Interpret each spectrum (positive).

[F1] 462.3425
79.0544  1; 86.0966  3; 93.0700  2; 104.1071  91 [C5H14NO+]; 107.0857  2
109.0650  2; 119.0856  2; 132.1021  17 [C6H14NO2+]; 135.0805  2; 462.3429  100 [C24H48NO7+ (precursor)]
Result: [M+H]+ of C24H47NO7; a weak lead is LDGCC 14:0, CCCCCCCCCCCCCC(=O)OCC(O)COC(OCC[N+](C)(C)C)C(=O)[O-] or something close to it. Confidence 0.63. Retention time: 9.6 min.
Possible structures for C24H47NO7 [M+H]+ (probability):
- LDGCC 14:0, CCCCCCCCCCCCCC(=O)OCC(O)COC(OCC[N+](C)(C)C)C(=O)[O-], p=63%
- something else, p=37%

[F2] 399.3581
93.0701  5 [C7H9+]; 111.0441  6 [C6H7O2+]; 116.0705  5 [C5H10NO2+]; 119.0856  5 [C9H11+]; 130.0864  64 [C6H12NO2+]
131.0856  5 [C10H11+]; 201.1274  7 [C14H17O+ (loss of C9H30N2O2)]; 228.1960  100 [C13H26NO2+ (loss of C10H21NO)]; 381.2439  11; 399.3585  44 [C23H47N2O3+ (precursor)]
Result: Likely formula C23H46N2O3 ([M+H]+, ion C23H47N2O3+). Confidence 0.89. Retention time: 9.6 min.

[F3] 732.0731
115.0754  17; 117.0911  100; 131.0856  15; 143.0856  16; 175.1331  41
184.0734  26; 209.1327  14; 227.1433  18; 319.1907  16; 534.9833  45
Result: By mass alone: 143.0856 C11H11+, 131.0856 C10H11+, 117.0911 C6H13O2+, 115.0754 C6H11O2+. Formula candidates: C27H28NO19P2+ 0.13. Retention time: 9.7 min.

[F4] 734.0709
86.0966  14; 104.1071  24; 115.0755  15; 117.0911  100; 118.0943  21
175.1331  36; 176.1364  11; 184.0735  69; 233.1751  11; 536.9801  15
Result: By mass alone: 117.0911 C6H13O2+, 115.0755 C6H11O2+, 104.1071 C5H14NO+, 86.0966 C5H12N+. Commonly read as 104.1071 (choline), though other structures fit. Retention time: 9.7 min.

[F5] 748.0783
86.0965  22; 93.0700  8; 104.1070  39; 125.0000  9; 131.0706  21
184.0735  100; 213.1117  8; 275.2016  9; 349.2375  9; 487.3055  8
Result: By mass alone: 131.0706 C6H11O3+, 104.1070 C5H14NO+, 93.0700 C7H9+, 86.0965 C5H12N+. Commonly read as 104.1070 (choline), though other structures fit. Retention time: 9.7 min.

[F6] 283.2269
81.0701  23 [C6H9+]; 83.0857  44 [C6H11+]; 85.1014  17 [C6H13+ (loss of C11H18O3)]; 93.0699  17 [C7H9+ (loss of C10H22O3)]; 95.0857  27 [C7H11+ (loss of C10H20O3)]
97.1013  43 [C7H13+ (loss of C10H18O3)]; 109.1012  19 [C8H13+ (loss of C9H18O3)]; 121.1013  23 [C9H13+ (loss of C8H18O3)]; 265.1234  47; 283.2281  100 [C17H31O3+ (precursor)]
Result: Ion formula C17H31O3+; adduct and structure open. Confidence 1.00. Retention time: 9.8 min.

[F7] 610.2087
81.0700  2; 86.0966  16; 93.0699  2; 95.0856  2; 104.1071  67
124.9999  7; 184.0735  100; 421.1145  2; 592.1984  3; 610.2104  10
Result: By mass alone: 104.1071 C5H14NO+, 86.0966 C5H12N+. Commonly read as 104.1071 (choline), though other structures fit. Formula candidates: C30H37NNaO9S+ 0.21. Retention time: 9.8 min.

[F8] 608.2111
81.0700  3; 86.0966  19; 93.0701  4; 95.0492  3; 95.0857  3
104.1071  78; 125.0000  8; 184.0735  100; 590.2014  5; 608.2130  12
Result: Formula candidates: C25H39NO14P+ 0.57; C32H34NO11+ 0.36. Assuming C25H39NO14P+: assigned ions: 590.2014 C25H37NO13P+, 184.0735 C5H15NO4P+, 125.0000 C2H6O4P+, 104.1071 C5H14NO+, 86.0966 C5H12N+. Retention time: 9.8 min.

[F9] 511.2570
81.0702  54 [C6H9+]; 95.0856  86 [C7H11+]; 109.0286  74 [C6H5O2+]; 109.1013  42 [C8H13+]; 111.0442  65 [C6H7O2+]
127.0392  51 [C6H7O3+]; 191.0011  50 [C6H7O5S+]; 211.2058  100 [C14H27O+]; 285.2428  69 [C17H33O3+]; 511.2573  75 [C23H43O10S+ (precursor)]
Result: Probably SQMG 14:0, C23H44O11S, as [M+H-H2O]+. Confidence 0.75. Retention time: 9.8 min.

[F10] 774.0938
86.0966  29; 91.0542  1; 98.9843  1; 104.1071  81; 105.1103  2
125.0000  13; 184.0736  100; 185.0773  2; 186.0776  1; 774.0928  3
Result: By mass alone: 104.1071 C5H14NO+, 86.0966 C5H12N+. Commonly read as 104.1071 (choline), though other structures fit. Retention time: 9.8 min.

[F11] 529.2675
81.0701  14 [C6H9+]; 85.1014  12 [C6H13+]; 95.0857  29 [C7H11+]; 97.1014  9 [C7H13+]; 109.1013  14 [C8H13+]
111.1170  7 [C8H15+]; 123.1169  9 [C9H15+]; 211.2059  28 [C14H27O+]; 229.2168  8 [C14H29O2+]; 285.2428  100 [C17H33O3+]
Result: Probably SQMG 14:0, C23H44O11S, as [M+H]+. Confidence 0.82. Retention time: 9.9 min.

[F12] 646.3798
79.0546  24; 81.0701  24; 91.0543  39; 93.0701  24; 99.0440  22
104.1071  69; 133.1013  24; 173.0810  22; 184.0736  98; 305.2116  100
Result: By mass alone: 173.0810 C8H13O4+, 133.1013 C10H13+, 104.1071 C5H14NO+, 99.0440 C5H7O2+, 93.0701 C7H9+, 91.0543 C7H7+, 81.0701 C6H9+, 79.0546 C6H7+. Commonly read as 104.1071 (choline), 91.0543 (benzyl or tropylium), though other structures fit. Retention time: 9.9 min.

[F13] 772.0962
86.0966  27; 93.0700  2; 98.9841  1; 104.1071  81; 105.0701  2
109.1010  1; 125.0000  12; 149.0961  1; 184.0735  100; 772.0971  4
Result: By mass alone: 104.1071 C5H14NO+, 86.0966 C5H12N+. Commonly read as 104.1071 (choline), though other structures fit. Retention time: 9.9 min.

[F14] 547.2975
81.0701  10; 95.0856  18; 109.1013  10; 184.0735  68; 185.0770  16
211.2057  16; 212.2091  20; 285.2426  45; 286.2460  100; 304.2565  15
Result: By mass alone: 109.1013 C8H13+, 95.0856 C7H11+, 81.0701 C6H9+. Retention time: 9.9 min.

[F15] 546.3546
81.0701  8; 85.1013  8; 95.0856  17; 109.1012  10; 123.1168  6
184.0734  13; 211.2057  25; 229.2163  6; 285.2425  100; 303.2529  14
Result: By mass alone: 123.1168 C9H15+, 109.1012 C8H13+, 95.0856 C7H11+, 85.1013 C6H13+, 81.0701 C6H9+. Formula candidates: C28H53NO7P+ 0.26; C30H48N3O6+ 0.13. Retention time: 10.0 min.

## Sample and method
Source given for the study: Ocean Environmental Samples
Instrument: Q Exactive
Method: Q Exactive
Project: 220420 EcoHABMBARI0421 EnvMetabOrbi
